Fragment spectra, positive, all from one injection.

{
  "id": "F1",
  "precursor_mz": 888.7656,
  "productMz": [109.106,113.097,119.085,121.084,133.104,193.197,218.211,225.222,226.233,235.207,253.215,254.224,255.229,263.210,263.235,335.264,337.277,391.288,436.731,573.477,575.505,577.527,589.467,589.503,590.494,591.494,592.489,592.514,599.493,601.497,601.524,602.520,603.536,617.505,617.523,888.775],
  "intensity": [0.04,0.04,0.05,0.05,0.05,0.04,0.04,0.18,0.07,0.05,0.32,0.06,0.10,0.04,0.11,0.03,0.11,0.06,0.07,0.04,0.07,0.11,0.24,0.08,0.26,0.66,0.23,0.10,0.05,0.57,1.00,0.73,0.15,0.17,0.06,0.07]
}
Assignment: Ion formula probably C55H102NO7+. A better scan would help confirm this. Estimated probability 0.79. Retention time: 7.3 min. Energy setting: 20.
Peaks:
- 888.775 C55H102NO7+ precursor
- 603.536 C39H71O4+
- 602.520 C38H68NO4+
- 601.524 C39H69O4+
- 599.493 C35H67O7+
- 592.514 C33H70NO7+
- 589.503 C34H69O7+
- 577.527 C37H69O4+
- 575.505 C37H67O4+
- 391.288 C24H39O4+
- 337.277 C21H37O3+
- 235.207 C16H27O+
- 225.222 C15H29O+
- 218.211 C12H28NO2+
- 193.197 C14H25+
- 119.085 C9H11+
- 113.097 C7H13O+

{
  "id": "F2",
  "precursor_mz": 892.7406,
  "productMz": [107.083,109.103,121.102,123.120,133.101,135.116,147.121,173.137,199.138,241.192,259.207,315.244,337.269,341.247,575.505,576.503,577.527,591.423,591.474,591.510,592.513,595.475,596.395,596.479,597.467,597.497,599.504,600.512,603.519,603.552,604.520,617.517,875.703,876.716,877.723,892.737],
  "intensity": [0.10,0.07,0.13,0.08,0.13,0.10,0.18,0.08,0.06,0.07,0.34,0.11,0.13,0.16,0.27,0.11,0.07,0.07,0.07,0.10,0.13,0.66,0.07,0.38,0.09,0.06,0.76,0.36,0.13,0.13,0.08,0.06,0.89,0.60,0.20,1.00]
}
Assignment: Ion formula probably C57H98NO6+. Likely class: Glycerolipids. Estimated probability 0.90. Retention time: 7.3 min. Energy setting: 20.
Peaks:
- 892.737 C57H98NO6+ precursor
- 876.716 C56H94NO6+ (loss of CH4)
- 617.517 C39H69O5+
- 603.552 C43H71O+
- 603.519 C42H67O2+
- 600.512 C42H66NO+
- 599.504 C39H67O4+
- 596.395 C36H54NO6+
- 595.475 C39H63O4+
- 592.513 C40H66NO2+
- 577.527 C37H69O4+
- 576.503 C36H66NO4+
- 575.505 C37H67O4+
- 341.247 C23H33O2+
- 259.207 C18H27O+
- 135.116 C10H15+
- 133.101 C10H13+
- 121.102 C9H13+
- 109.103 C8H13+

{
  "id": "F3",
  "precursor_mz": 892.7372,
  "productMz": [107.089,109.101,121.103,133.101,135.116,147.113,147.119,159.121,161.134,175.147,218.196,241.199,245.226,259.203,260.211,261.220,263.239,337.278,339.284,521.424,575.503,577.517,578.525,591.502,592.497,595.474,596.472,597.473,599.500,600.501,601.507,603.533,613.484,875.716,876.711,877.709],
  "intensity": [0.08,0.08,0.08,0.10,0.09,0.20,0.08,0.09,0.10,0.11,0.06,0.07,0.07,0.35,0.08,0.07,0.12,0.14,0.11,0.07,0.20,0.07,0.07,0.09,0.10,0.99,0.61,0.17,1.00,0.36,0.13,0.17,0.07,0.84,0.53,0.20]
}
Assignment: The ion is C57H98NO6+. Likely class: Glycerolipids. Estimated probability 0.98. Retention time: 7.3 min. Energy setting: 20.
Peaks:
- 876.711 C56H94NO6+ (loss of CH4)
- 875.716 C57H95O6+ (loss of NH3)
- 613.484 C39H65O5+
- 603.533 C39H71O4+
- 596.472 C38H62NO4+
- 595.474 C39H63O4+
- 592.497 C36H66NO5+
- 591.502 C37H67O5+
- 577.517 C37H69O4+
- 575.503 C37H67O4+
- 521.424 C32H57O5+
- 263.239 C18H31O+
- 245.226 C18H29+
- 161.134 C12H17+
- 135.116 C10H15+
- 133.101 C10H13+
- 121.103 C9H13+
- 109.101 C8H13+

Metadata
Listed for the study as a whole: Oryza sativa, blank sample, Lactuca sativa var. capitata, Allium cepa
Acquired on: Waters Xevo G2 Q-Tof
Sample metadata: tissue: flower bud, flower; organism: Glehnia littoralis
Study: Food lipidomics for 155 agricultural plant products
